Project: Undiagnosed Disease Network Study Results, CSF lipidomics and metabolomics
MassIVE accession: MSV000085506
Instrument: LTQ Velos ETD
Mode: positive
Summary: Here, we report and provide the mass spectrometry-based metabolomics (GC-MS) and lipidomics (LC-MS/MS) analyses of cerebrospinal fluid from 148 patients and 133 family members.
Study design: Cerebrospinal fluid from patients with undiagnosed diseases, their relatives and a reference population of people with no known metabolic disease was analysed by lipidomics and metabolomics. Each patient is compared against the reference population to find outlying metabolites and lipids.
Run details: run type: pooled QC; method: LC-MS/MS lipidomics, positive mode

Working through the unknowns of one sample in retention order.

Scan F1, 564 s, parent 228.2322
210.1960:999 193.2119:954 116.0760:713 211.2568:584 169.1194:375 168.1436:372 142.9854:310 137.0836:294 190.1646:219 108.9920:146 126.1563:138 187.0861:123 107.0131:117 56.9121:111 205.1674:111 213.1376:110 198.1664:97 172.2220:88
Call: Ion formula probably C14H30NO+. This scan alone may not settle the call.

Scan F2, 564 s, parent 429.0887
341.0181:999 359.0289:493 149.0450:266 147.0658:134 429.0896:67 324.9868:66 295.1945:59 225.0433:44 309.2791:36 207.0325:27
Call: Reads as siloxane background ion.

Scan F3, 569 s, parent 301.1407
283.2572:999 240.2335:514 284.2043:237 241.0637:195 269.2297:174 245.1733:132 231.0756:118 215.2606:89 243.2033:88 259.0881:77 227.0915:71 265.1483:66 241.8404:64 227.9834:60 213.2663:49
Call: Ion formula C16H22NaO4+; adduct and structure open. Another ion of the same compound would help confirm this.

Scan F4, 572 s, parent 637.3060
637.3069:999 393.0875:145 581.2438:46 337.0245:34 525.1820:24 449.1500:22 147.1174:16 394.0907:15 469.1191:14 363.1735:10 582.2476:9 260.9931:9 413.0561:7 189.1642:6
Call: Precursor loses C4H8 to 581.2438. Fragments with one fitting formula: 147.1174 C11H15+.

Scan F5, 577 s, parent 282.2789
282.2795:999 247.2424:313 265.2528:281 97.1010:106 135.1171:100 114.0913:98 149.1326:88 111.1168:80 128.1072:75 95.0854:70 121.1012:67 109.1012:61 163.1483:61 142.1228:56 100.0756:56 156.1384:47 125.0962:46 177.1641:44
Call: A weak lead: FA 18:1 amide, C18H35NO, [M+H]+.
Fragment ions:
- 282.2795 precursor
- 265.2528 C18H33O+
- 247.2424 C18H31+
- 156.1384 C9H18NO+
- 149.1326 C11H17+
- 142.1228 C8H16NO+
- 135.1171 C10H15+
- 128.1072 C7H14NO+
- 125.0962 C8H13O+
- 121.1012 C9H13+
- 114.0913 C6H12NO+
- 111.1168 C8H15+
- 109.1012 C8H13+
- 100.0756 C5H10NO+
- 97.1010 C7H13+
- 95.0854 C7H11+

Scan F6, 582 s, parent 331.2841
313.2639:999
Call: Ion formula probably C19H39O4+. Another ion of the same compound would help confirm this. Some main peaks are unassigned, so the spectrum may be mixed.

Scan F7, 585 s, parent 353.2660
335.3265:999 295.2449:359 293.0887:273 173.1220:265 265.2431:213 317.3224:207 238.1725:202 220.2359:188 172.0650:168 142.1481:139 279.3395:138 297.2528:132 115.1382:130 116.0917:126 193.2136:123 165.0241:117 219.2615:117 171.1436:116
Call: Ion formula probably C19H38NaO4+. Another ion of the same compound would help confirm this.

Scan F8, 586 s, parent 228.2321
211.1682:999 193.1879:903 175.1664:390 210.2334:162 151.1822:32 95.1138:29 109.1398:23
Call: Ion formula C14H30NO+; adduct and structure open. This scan alone may not settle the call. Some main peaks are unassigned, so the spectrum may be mixed.

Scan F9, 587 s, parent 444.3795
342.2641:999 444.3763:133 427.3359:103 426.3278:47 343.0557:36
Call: Ion formula probably C24H50N3O4+. This scan alone may not settle the call.
Fragment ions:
- 444.3763 precursor
- 342.2641 C19H36NO4+

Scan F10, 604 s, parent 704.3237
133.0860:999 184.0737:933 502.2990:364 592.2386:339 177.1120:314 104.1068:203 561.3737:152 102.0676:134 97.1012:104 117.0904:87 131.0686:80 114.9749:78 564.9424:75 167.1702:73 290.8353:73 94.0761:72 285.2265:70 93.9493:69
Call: Fragments with one fitting formula: 133.0860 C6H13O3+, 104.1068 C5H14NO+, 97.1012 C7H13+. Commonly read as 133.0860 (polyethylene glycol unit), 104.1068 (choline), though other structures fit.

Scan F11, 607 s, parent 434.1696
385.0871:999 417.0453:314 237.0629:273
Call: Ion formula probably C22H26F2N3O2S+. This scan alone may not settle the call. Some main peaks are unassigned, so the spectrum may be mixed.

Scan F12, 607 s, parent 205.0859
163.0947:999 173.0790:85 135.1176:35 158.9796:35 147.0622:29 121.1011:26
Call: Ion formula probably C12H13O3+. This scan alone may not settle the call. Some main peaks are unassigned, so the spectrum may be mixed.

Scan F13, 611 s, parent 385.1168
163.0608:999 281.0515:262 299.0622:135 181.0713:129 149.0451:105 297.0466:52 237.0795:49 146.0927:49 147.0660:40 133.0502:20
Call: Fragments with one fitting formula: 163.0608 C6H11O5+, 149.0451 C5H9O5+. Commonly read as 163.0608 (hexose oxonium), though other structures fit.

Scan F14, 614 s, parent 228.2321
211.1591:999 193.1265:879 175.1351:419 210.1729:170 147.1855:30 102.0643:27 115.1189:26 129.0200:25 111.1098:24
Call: Ion formula C14H30NO+; adduct and structure open. This scan alone may not settle the call. Some main peaks are unassigned, so the spectrum may be mixed.

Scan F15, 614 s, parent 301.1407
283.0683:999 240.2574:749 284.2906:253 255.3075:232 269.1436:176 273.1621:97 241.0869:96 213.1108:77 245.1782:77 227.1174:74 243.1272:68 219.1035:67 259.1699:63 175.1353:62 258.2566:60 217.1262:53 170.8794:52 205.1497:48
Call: Ion formula probably C16H22NaO4+. Another ion of the same compound would help confirm this.

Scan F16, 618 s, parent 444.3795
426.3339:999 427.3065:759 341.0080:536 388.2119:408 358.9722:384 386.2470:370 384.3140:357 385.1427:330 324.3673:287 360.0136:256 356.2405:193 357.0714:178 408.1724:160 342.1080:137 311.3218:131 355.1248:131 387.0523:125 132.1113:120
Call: Reads as siloxane background ion. This scan alone may not settle the call.

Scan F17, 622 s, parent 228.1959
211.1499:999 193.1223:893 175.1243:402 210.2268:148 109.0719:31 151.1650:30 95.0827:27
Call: Ion formula probably C13H26NO2+. This scan alone may not settle the call. Some main peaks are unassigned, so the spectrum may be mixed.

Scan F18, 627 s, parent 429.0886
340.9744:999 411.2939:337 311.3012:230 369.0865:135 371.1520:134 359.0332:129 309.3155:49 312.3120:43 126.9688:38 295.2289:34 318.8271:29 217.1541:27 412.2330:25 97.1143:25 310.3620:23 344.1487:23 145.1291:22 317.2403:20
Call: Reads as siloxane background ion. This scan alone may not settle the call.

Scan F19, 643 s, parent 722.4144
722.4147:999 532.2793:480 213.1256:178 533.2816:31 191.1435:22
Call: Tentatively Antioxidant TH-1790, Cc1cc(C(C)(C)C)c(O)c(C)c1Cn1c(=O)n(Cc2c(C)cc(C(C)(C)C)c(O)c2C)c(=O)n(Cc2c(C)cc(C(C)(C)C)c(O)c2C)c1=O (C42H57N3O6, [M+Na]+). Class: Benzene and substituted derivatives.
Fragment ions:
- 722.4147 precursor
- 532.2793 C29H39N3NaO5+
- 213.1256 C13H18NaO+
- 191.1435 C13H19O+
Chance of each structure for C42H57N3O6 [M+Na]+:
- 0.57 Antioxidant TH-1790, Cc1cc(C(C)(C)C)c(O)c(C)c1Cn1c(=O)n(Cc2c(C)cc(C(C)(C)C)c(O)c2C)c(=O)n(Cc2c(C)cc(C(C)(C)C)c(O)c2C)c1=O
- 0.04 CCc1cc(Cn2c(=O)n(Cc3cc(CC)c(O)c(C(C)(C)C)c3)c(=O)n(Cc3cc(CC)c(O)c(C(C)(C)C)c3)c2=O)cc(C(C)(C)C)c1O
- 0.04 CC(C)c1cc(Cn2c(=O)n(Cc3cc(C(C)C)c(O)c(C(C)C)c3)c(=O)n(Cc3cc(C(C)C)c(O)c(C(C)C)c3)c2=O)cc(C(C)C)c1O
- 0.35 something else

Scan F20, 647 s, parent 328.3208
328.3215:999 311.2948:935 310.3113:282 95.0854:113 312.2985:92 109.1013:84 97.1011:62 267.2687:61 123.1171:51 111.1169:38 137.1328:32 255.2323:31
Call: [M+H]+ of C20H41NO2; probably NAE 18:0, CCCCCCCCCCCCCCCCCC(=O)NCCO or a near isomer.
Fragment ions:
- 328.3215 precursor
- 311.2948 C20H39O2+
- 310.3113 C20H40NO+
- 267.2687 C18H35O+
- 123.1171 C9H15+
- 111.1169 C8H15+
- 109.1013 C8H13+
- 97.1011 C7H13+
- 95.0854 C7H11+
Chance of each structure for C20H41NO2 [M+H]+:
- 0.70 NAE 18:0, CCCCCCCCCCCCCCCCCC(=O)NCCO
- 0.30 something else

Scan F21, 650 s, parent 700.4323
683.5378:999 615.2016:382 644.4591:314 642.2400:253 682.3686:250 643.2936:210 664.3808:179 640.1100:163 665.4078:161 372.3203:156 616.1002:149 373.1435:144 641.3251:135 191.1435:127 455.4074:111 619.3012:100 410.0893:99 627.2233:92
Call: Ion formula probably C42H58N3O6+. Another ion of the same compound would help confirm this.

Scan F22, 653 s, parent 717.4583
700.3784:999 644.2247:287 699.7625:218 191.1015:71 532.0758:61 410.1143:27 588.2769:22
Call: Ion formula probably C42H61N4O6+. This scan alone may not settle the call. Some main peaks are unassigned, so the spectrum may be mixed.

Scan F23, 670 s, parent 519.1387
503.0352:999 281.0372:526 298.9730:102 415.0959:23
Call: Reads as siloxane background ion. This scan alone may not settle the call.

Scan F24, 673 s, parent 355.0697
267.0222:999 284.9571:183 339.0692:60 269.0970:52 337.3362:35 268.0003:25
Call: Reads as inorganic or metal-containing ion. This scan alone may not settle the call.

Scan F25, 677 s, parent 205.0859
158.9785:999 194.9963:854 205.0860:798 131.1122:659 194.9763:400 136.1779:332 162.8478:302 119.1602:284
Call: Ion formula probably C12H13O3+. This scan alone may not settle the call.
